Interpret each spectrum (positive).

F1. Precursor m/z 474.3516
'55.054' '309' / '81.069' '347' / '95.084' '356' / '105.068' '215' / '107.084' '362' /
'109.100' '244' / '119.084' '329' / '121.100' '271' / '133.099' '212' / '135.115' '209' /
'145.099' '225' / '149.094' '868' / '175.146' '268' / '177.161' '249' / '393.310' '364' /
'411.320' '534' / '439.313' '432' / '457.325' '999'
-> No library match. No confident formula. Neutral losses: NH3 to 457.325, H2O + NH3 to 439.313. Fragments with one fitting formula: 55.054 C4H7+. RT 408 s.

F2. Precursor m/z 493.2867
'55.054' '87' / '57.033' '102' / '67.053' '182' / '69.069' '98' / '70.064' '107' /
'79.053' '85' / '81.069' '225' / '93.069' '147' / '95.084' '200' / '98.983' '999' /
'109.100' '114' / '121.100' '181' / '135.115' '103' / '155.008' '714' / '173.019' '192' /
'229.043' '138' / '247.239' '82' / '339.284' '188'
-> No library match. No confident formula. Fragments with one fitting formula: 70.064 C4H8N+, 69.069 C5H9+, 57.033 C3H5O+, 55.054 C4H7+. RT 418 s.

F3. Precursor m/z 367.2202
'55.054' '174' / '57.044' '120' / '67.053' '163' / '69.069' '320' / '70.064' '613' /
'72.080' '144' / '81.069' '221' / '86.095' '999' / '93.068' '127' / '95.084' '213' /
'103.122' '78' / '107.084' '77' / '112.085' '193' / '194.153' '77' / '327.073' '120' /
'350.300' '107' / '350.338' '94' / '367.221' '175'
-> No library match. No confident formula. Fragments with one fitting formula: 86.095 C5H12N+, 72.080 C4H10N+, 70.064 C4H8N+, 69.069 C5H9+, 57.044 C2H5N2+, 55.054 C4H7+. Often a marker: 86.095 (leucine or isoleucine immonium), 70.064 (proline immonium); isomers are possible. RT 424 s.

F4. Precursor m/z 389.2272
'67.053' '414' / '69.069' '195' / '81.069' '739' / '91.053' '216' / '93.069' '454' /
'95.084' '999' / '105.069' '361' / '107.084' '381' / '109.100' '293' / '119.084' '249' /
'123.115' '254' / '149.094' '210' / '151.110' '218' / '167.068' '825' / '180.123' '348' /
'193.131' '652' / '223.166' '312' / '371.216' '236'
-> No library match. No confident formula. Neutral losses: H2O to 371.216. Fragments with one fitting formula: 69.069 C5H9+. RT 420 s.

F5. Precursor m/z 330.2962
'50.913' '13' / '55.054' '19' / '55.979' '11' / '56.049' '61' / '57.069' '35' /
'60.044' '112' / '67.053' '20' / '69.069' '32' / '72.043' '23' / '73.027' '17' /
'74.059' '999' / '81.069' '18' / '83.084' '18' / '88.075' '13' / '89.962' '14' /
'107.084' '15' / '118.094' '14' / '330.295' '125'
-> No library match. No confident formula. Fragments with one fitting formula: 74.059 C3H8NO+, 60.044 C2H6NO+, 56.049 C3H6N+. RT 402 s.

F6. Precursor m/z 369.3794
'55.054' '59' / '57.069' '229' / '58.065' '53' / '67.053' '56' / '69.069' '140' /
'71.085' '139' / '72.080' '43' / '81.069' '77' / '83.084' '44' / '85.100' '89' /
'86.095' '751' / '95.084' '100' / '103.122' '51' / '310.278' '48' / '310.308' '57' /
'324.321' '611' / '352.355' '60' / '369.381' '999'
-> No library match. No confident formula. Neutral losses: C2H7N to 324.321. Fragments with one fitting formula: 86.095 C5H12N+, 85.100 C6H13+, 83.084 C6H11+, 72.080 C4H10N+, 71.085 C5H11+, 69.069 C5H9+, 58.065 C3H8N+, 57.069 C4H9+, 55.054 C4H7+. Often a marker: 86.095 (leucine or isoleucine immonium); isomers are possible. RT 429 s.

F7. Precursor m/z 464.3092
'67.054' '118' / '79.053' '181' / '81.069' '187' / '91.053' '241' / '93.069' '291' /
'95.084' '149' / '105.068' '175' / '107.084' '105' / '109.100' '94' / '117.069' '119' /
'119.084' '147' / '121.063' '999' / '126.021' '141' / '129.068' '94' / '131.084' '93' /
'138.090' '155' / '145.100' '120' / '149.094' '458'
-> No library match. No confident formula. RT 421 s.

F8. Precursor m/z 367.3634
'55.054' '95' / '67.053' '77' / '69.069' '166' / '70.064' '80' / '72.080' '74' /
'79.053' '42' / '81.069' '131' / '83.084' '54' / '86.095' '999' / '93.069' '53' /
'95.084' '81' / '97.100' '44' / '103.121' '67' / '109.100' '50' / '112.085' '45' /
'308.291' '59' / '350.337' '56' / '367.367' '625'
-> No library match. No confident formula. Fragments with one fitting formula: 86.095 C5H12N+, 83.084 C6H11+, 72.080 C4H10N+, 70.064 C4H8N+, 69.069 C5H9+, 55.054 C4H7+. Often a marker: 86.095 (leucine or isoleucine immonium); isomers are possible. RT 417 s.

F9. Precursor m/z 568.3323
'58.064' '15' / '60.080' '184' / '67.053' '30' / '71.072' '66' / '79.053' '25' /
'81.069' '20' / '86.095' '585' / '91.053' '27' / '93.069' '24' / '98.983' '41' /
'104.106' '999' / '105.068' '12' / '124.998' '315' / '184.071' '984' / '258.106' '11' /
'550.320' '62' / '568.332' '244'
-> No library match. No confident formula. Fragments with one fitting formula: 86.095 C5H12N+, 60.080 C3H10N+. RT 428 s.

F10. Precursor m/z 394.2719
'55.054' '117' (C4H7+) / '67.053' '222' (C5H7+) / '69.069' '370' (C5H9+) / '70.064' '119' (C4H8N+) / '76.021' '87' /
'79.053' '104' / '81.069' '999' / '93.069' '336' / '95.084' '582' / '105.069' '113' /
'107.084' '308' / '109.100' '344' / '121.099' '326' / '122.025' '527' / '123.115' '192' /
'135.115' '159' / '149.131' '279' / '161.130' '93'
-> Ion C24H37NNaO2+, likely [M+Na]+ of C24H37NO2; structure open. This ion alone may not settle the call. RT 432 s.

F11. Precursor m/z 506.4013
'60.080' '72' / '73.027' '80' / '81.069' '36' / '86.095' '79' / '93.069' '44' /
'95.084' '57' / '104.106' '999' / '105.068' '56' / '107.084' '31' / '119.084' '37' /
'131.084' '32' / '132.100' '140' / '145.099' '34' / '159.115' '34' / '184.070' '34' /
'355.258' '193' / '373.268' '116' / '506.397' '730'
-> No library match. No confident formula. Fragments with one fitting formula: 86.095 C5H12N+, 73.027 C3H5O2+, 60.080 C3H10N+. RT 425 s.

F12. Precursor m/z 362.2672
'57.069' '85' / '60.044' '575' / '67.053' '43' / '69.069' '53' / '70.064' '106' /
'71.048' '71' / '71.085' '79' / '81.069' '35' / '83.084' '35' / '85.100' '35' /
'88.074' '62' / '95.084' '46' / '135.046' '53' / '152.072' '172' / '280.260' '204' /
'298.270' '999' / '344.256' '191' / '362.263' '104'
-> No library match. No confident formula. Neutral losses: H2O to 344.256. Fragments with one fitting formula: 152.072 C8H10NO2+, 88.074 C4H10NO+, 71.085 C5H11+, 70.064 C4H8N+, 69.069 C5H9+, 60.044 C2H6NO+, 57.069 C4H9+. RT 424 s.

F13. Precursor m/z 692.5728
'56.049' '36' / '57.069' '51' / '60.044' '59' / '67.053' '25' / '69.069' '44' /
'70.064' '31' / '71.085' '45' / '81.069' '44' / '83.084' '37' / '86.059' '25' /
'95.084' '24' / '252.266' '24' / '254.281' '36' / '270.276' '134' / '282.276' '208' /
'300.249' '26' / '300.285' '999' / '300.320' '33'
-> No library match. No confident formula. Fragments with one fitting formula: 60.044 C2H6NO+, 57.069 C4H9+. RT 406 s.

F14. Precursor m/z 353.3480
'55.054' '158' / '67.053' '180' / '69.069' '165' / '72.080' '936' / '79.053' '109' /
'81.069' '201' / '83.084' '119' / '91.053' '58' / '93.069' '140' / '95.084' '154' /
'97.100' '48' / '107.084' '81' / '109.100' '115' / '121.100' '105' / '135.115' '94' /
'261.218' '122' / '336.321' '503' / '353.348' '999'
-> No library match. No confident formula. Neutral losses: NH3 to 336.321. Fragments with one fitting formula: 97.100 C7H13+, 83.084 C6H11+, 72.080 C4H10N+, 69.069 C5H9+, 55.054 C4H7+. RT 410 s.

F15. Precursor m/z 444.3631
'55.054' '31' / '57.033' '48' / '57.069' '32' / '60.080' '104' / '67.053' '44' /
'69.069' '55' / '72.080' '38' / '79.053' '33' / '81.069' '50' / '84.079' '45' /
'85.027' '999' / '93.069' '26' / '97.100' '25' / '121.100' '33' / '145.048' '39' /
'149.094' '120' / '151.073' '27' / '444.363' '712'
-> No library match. No confident formula. Fragments with one fitting formula: 69.069 C5H9+, 60.080 C3H10N+. RT 417 s.

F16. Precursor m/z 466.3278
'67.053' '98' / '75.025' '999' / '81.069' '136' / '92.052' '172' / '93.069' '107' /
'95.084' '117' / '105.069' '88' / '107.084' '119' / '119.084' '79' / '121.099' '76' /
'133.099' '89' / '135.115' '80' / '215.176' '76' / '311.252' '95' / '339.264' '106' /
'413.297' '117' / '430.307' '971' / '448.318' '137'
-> Composition C23H49NO6P+; not identified further. A better scan would help confirm this. RT 416 s.

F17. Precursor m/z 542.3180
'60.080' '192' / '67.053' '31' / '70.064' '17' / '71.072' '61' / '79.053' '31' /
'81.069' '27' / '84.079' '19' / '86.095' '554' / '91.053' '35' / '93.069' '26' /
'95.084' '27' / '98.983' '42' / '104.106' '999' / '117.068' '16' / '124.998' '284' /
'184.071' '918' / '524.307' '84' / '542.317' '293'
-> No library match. No confident formula. Fragments with one fitting formula: 86.095 C5H12N+, 60.080 C3H10N+. RT 412 s.

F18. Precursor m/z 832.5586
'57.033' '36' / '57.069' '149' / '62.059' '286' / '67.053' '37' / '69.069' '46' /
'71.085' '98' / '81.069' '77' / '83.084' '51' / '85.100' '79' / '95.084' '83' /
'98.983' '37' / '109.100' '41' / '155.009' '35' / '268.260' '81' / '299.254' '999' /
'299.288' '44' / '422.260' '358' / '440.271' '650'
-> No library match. No confident formula. Fragments with one fitting formula: 85.100 C6H13+, 83.084 C6H11+, 71.085 C5H11+, 62.059 C2H8NO+, 57.069 C4H9+. RT 421 s.

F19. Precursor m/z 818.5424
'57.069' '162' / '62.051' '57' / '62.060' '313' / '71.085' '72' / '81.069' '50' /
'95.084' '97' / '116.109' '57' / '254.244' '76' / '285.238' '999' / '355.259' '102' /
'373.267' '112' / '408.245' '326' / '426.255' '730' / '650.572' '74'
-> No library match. No confident formula. Fragments with one fitting formula: 71.085 C5H11+, 62.060 C2H8NO+, 57.069 C4H9+. RT 410 s.

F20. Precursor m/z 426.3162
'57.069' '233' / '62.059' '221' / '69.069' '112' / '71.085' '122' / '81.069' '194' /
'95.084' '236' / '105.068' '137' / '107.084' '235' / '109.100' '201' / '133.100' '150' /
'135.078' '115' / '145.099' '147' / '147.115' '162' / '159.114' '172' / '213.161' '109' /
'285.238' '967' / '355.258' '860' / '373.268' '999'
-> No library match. No confident formula. Fragments with one fitting formula: 71.085 C5H11+, 69.069 C5H9+, 62.059 C2H8NO+, 57.069 C4H9+. RT 415 s.

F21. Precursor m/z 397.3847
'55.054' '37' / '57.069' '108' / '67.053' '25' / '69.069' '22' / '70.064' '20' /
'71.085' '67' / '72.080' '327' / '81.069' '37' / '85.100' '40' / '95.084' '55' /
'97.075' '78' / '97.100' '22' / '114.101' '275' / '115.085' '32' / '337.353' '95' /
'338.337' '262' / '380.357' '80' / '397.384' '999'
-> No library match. No confident formula. Neutral losses: NH3 to 380.357. Fragments with one fitting formula: 85.100 C6H13+, 72.080 C4H10N+, 71.085 C5H11+, 70.064 C4H8N+, 69.069 C5H9+, 57.069 C4H9+, 55.054 C4H7+. RT 431 s.

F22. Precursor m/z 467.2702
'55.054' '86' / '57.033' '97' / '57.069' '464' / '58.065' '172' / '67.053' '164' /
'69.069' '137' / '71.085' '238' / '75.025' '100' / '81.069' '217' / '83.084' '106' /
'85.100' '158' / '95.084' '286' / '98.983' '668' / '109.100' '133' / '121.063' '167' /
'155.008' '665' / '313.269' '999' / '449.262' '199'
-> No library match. No confident formula. Neutral losses: H2O to 449.262. Fragments with one fitting formula: 85.100 C6H13+, 83.084 C6H11+, 71.085 C5H11+, 69.069 C5H9+, 58.065 C3H8N+, 57.069 C4H9+, 57.033 C3H5O+, 55.054 C4H7+. RT 429 s.

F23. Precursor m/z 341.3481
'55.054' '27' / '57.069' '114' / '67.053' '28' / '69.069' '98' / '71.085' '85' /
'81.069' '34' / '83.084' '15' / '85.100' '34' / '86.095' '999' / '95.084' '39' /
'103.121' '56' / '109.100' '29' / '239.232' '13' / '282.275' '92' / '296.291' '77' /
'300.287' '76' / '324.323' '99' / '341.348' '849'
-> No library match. No confident formula. Fragments with one fitting formula: 86.095 C5H12N+, 71.085 C5H11+, 69.069 C5H9+, 57.069 C4H9+. Often a marker: 86.095 (leucine or isoleucine immonium); isomers are possible. RT 408 s.

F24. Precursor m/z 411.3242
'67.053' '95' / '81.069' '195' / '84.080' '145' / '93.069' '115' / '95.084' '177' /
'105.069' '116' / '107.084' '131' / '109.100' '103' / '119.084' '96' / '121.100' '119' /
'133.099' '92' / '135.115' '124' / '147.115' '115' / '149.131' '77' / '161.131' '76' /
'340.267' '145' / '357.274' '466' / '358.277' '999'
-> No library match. Ranked ion formulas (unconfirmed): C23H43N2O4+ (58% of fragment height). Fragments with one fitting formula: 84.080 C5H10N+. RT 406 s.

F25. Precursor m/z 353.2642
'55.054' '212' (C4H7+) / '67.053' '831' (C5H7+) / '72.080' '422' / '79.053' '494' / '81.069' '883' /
'91.053' '288' / '93.069' '707' / '95.084' '795' / '105.068' '252' / '107.084' '537' /
'109.100' '363' / '121.100' '418' / '131.084' '260' / '135.115' '332' / '149.130' '254' /
'243.207' '423' / '261.218' '999' (C16H30NaO+ (loss of C3H8O3)) / '336.323' '309'
-> Best ion formula, uncertain: C19H38NaO4+. This ion alone may not settle the call. RT 414 s.

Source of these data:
Sample origin: Mus musculus
Acquired on: Q Exactive
Method: Q Exactive
Strain: C57BL/6J
Material: feces
Study: Hyperglycemic Gut Antibiotic Resilience
Keywords: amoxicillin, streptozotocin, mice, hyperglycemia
